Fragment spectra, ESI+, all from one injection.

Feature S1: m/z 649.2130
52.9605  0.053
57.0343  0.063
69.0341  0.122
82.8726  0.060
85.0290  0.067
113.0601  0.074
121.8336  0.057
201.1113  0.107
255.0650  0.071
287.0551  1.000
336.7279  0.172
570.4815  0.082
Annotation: Best ion formula, uncertain: C31H37O15+. Eluted at 347 s.
Peaks: 57.0343 = C3H5O+; 69.0341 = C4H5O+; 85.0290 = C4H5O2+; 113.0601 = C6H9O2+; 201.1113 = C10H17O4+; 255.0650 = C15H11O4+; 287.0551 = C15H11O6+

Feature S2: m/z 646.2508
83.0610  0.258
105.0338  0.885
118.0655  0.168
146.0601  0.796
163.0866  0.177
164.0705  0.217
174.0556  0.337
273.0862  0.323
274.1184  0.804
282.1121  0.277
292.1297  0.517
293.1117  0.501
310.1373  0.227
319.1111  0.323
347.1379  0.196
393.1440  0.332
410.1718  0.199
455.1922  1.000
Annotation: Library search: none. No formula scored well. By mass alone: 118.0655 C8H8N+, 83.0610 C4H7N2+. Eluted at 333 s.

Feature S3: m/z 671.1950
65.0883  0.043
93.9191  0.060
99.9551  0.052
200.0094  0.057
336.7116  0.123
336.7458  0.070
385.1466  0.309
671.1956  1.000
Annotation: Best ion formula, uncertain: C31H36NaO15+. This ion alone may not settle the call. Eluted at 346 s.

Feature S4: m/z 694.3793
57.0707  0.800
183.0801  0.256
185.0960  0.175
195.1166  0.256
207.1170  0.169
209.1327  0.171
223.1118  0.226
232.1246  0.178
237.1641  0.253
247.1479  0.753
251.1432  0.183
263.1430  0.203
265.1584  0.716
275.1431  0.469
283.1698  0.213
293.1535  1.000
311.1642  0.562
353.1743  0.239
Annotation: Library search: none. Tentative formulas, best first: C36H56NO12+ 0.56. If right, neutral C36H52O12, [M+NH4]+. Assuming C36H56NO12+: peaks explained: 353.1743 C22H25O4+, 311.1642 C20H23O3+, 293.1535 C20H21O2+, 283.1698 C19H23O2+, 275.1431 C20H19O+, 265.1584 C19H21O+, 263.1430 C19H19O+, 251.1432 C18H19O+, 247.1479 C19H19+, 237.1641 C18H21+, 223.1118 C16H15O+, 209.1327 C16H17+, 207.1170 C16H15+, 195.1166 C15H15+, 185.0960 C13H13O+, 183.0801 C13H11O+, 57.0707 C4H9+. Eluted at 491 s.

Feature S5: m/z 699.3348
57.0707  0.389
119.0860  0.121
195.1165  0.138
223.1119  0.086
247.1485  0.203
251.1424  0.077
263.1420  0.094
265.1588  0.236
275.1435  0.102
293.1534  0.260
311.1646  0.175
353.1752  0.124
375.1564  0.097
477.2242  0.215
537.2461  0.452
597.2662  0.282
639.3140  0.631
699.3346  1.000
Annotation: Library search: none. Tentative formulas, best first: C31H56O15P+ 0.25; C36H52NaO12+ 0.09. Losses from the precursor: C2H4O2 to 639.3140. By mass alone: 119.0860 C9H11+, 57.0707 C4H9+. Eluted at 490 s.

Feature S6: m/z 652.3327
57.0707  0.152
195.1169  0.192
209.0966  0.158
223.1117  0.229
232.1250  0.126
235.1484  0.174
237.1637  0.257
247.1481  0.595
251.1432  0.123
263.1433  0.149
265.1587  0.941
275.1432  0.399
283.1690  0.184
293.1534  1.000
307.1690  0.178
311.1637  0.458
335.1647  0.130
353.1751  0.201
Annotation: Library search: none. Tentative formulas, best first: C33H50NO12+ 0.57. If right, neutral C33H46O12, [M+NH4]+. Assuming C33H50NO12+: peaks explained: 353.1751 C22H25O4+, 335.1647 C22H23O3+, 311.1637 C20H23O3+, 307.1690 C21H23O2+, 293.1534 C20H21O2+, 283.1690 C19H23O2+, 275.1432 C20H19O+, 265.1587 C19H21O+, 263.1433 C19H19O+, 251.1432 C18H19O+, 247.1481 C19H19+, 237.1637 C18H21+, 235.1484 C18H19+, 223.1117 C16H15O+, 209.0966 C15H13O+, 195.1169 C15H15+, 57.0707 C4H9+. Eluted at 476 s.

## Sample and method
Organism or sample type: Euphorbia jansenvillensis
MS platform: Orbitrap Fusion
This injection: material: leaf; setting: botanical garden, adult live plants
Dataset: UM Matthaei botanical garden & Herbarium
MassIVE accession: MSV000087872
